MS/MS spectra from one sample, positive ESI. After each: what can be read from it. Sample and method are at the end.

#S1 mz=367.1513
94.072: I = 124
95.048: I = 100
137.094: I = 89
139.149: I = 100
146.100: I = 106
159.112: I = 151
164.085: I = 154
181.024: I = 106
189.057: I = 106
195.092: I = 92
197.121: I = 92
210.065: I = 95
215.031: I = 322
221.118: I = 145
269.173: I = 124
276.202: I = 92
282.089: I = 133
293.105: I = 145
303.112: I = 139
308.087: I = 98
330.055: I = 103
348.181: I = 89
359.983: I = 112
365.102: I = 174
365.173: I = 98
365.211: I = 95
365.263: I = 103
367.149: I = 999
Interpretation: Best ion formula, uncertain: C20H24NaO5+. Observed at 340 s.

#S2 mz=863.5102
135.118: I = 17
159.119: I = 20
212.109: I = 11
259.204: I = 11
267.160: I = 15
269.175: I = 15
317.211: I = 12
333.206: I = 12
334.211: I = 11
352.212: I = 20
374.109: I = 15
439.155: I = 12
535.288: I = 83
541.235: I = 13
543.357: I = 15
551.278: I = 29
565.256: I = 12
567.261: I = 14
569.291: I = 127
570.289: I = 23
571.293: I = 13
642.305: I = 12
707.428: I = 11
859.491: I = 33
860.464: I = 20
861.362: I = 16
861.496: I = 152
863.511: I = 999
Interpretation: By mass alone: 135.118 C10H15+. Observed at 410 s.

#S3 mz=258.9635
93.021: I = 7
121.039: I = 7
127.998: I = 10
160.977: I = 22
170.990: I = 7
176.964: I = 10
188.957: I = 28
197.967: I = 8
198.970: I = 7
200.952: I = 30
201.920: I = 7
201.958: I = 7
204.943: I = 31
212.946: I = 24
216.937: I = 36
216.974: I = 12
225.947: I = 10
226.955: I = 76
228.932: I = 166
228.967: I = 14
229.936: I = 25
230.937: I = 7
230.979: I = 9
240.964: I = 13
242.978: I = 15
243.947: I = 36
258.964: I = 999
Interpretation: Likely inorganic or metal-containing ion. Confidence 0.80. Observed at 414 s.

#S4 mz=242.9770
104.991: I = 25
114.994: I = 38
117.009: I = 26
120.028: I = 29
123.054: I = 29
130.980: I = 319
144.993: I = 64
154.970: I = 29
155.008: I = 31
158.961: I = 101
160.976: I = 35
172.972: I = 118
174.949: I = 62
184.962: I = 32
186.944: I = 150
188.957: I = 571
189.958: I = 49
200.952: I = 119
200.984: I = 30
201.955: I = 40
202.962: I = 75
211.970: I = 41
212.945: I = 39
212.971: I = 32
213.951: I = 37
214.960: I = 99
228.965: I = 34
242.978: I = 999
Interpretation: Likely inorganic or metal-containing ion. Confidence 0.65. Observed at 414 s.

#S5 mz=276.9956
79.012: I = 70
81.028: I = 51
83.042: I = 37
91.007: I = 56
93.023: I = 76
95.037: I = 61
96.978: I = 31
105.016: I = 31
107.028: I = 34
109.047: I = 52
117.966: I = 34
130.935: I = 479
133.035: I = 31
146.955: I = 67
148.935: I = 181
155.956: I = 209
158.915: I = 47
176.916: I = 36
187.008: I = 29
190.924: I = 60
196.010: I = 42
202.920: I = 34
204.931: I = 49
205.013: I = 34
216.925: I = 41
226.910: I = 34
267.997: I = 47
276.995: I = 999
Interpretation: Likely inorganic or metal-containing ion. Confidence 0.80. Observed at 414 s.

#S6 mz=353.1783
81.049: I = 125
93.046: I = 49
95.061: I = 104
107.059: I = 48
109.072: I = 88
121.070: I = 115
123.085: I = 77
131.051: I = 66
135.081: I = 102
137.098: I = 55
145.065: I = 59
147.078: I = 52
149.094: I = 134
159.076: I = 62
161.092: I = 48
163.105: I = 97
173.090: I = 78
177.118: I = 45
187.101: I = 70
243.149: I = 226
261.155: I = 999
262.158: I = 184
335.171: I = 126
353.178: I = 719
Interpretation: By mass alone: 159.076 C6H11N2O3+, 135.081 C9H11O+, 95.061 C5H7N2+. Observed at 416 s.

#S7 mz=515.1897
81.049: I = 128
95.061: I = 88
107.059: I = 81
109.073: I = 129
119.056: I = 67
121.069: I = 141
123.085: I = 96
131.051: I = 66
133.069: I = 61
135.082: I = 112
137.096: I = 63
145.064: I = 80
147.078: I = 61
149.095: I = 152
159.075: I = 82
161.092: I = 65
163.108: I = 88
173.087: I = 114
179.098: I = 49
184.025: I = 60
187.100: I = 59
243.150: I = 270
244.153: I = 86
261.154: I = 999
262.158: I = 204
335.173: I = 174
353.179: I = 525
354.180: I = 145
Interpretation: By mass alone: 137.096 C9H13O+, 95.061 C5H7N2+. Observed at 416 s.

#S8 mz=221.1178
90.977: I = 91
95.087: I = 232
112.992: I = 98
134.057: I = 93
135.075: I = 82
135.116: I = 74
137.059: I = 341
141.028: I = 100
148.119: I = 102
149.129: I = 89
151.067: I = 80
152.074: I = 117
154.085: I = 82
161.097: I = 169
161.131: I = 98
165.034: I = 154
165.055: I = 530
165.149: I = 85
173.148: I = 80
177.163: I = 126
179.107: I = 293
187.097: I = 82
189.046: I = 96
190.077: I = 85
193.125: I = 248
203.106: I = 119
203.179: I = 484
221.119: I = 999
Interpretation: Losses from the precursor: H2O to 203.106, C2H2O to 179.107, C4H8 to 165.055, C2H4O2 to 161.097. By mass alone: 135.116 C10H15+. Observed at 429 s.

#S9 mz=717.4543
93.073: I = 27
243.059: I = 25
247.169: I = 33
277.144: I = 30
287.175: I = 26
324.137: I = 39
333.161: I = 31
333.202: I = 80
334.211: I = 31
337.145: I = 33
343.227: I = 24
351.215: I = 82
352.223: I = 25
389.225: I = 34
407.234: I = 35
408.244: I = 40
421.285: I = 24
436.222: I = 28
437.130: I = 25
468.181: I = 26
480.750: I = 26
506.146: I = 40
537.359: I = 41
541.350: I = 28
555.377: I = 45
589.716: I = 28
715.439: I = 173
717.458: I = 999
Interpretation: No confident match or formula. Observed at 431 s.

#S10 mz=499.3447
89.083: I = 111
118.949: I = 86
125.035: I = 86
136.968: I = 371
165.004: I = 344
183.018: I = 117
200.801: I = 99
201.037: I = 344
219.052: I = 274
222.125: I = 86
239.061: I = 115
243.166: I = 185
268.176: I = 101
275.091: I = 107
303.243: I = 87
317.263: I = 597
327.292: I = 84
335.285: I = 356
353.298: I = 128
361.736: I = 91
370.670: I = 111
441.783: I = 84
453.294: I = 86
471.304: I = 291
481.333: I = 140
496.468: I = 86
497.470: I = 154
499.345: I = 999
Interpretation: Losses from the precursor: H2O to 481.333. By mass alone: 125.035 C5H5N2O2+. Observed at 444 s.

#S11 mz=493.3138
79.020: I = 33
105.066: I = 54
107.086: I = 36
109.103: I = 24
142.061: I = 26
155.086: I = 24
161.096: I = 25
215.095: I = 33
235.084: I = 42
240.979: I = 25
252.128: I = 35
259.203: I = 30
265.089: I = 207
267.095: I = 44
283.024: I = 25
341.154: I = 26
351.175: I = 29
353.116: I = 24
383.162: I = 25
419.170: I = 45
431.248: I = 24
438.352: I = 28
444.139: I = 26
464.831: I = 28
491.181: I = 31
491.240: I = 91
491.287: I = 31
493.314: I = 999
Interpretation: By mass alone: 155.086 C12H11+, 142.061 C5H8N3O2+, 107.086 C8H11+. Observed at 446 s.

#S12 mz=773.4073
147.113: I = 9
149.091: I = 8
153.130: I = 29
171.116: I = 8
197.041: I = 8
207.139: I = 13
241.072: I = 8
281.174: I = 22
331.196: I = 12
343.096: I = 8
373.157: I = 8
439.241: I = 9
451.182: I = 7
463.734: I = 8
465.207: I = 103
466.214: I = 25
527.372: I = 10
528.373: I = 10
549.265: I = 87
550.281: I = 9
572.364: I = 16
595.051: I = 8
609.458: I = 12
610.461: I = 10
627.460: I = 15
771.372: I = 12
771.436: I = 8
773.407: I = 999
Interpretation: By mass alone: 149.091 C5H13N2O3+. Observed at 446 s.

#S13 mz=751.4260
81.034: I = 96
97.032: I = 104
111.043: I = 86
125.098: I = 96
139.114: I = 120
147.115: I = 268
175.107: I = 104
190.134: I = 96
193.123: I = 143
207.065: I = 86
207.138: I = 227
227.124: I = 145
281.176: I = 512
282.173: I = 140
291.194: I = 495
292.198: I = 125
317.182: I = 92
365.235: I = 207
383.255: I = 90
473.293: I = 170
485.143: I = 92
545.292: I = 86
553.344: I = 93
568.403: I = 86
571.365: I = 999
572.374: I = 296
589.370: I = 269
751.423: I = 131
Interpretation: Losses from the precursor: C6H10O5 to 589.370, C6H12O6 to 571.365. Observed at 447 s.

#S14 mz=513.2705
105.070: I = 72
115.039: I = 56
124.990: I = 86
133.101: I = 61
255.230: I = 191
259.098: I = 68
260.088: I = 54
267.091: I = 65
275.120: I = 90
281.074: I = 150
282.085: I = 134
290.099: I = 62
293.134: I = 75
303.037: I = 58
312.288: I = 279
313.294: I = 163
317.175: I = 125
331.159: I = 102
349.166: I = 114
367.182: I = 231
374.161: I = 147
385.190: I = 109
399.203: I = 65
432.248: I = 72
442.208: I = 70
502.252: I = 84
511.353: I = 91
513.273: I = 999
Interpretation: By mass alone: 133.101 C10H13+, 115.039 C5H7O3+, 105.070 C8H9+. Observed at 449 s.

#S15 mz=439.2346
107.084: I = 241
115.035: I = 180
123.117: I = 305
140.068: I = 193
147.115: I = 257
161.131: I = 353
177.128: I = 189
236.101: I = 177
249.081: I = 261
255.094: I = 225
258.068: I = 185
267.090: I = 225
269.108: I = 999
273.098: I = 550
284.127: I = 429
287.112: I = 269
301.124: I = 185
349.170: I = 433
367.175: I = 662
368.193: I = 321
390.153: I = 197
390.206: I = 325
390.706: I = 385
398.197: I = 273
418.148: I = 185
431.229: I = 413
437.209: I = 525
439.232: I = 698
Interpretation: By mass alone: 123.117 C9H15+. Observed at 449 s.

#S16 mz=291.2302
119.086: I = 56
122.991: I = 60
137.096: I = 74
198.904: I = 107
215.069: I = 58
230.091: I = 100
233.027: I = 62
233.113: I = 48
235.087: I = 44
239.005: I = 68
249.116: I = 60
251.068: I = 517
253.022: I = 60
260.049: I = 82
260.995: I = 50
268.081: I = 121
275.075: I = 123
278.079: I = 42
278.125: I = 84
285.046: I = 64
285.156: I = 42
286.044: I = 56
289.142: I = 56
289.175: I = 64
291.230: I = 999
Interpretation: Unknown. Observed at 451 s.

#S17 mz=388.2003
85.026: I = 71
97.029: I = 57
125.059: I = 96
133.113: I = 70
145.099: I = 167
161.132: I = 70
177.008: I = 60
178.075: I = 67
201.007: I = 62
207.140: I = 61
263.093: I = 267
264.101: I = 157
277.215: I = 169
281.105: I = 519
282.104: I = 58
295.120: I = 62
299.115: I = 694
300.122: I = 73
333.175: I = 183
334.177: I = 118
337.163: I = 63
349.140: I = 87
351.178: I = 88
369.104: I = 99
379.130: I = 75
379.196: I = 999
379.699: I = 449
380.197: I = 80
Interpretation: By mass alone: 161.132 C12H17+, 97.029 C5H5O2+. Observed at 459 s.

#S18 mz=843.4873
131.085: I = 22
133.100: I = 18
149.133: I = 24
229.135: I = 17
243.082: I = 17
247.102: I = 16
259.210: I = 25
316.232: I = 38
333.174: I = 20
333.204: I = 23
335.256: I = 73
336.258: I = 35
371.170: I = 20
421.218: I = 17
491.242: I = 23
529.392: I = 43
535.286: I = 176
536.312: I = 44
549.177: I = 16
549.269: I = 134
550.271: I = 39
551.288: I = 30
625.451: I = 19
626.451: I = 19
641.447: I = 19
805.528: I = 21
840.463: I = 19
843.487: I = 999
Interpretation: By mass alone: 149.133 C11H17+, 131.085 C10H11+. Observed at 461 s.

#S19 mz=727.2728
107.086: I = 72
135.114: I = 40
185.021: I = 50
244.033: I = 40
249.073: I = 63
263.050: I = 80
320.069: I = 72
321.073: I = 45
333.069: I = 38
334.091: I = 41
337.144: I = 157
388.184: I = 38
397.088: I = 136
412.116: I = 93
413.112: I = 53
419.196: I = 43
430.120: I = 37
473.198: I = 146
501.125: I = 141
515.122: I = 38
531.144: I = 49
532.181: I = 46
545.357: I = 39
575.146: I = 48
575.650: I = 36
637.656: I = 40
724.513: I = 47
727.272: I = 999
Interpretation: By mass alone: 107.086 C8H11+. Observed at 465 s.

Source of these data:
Sample origin: Citrus sinensis
Instrument: maXis 4G
Preparation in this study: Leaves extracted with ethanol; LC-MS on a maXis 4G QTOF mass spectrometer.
This injection: material: leaf; method: maXis 4G LC-MS; extract: ethanol
Project: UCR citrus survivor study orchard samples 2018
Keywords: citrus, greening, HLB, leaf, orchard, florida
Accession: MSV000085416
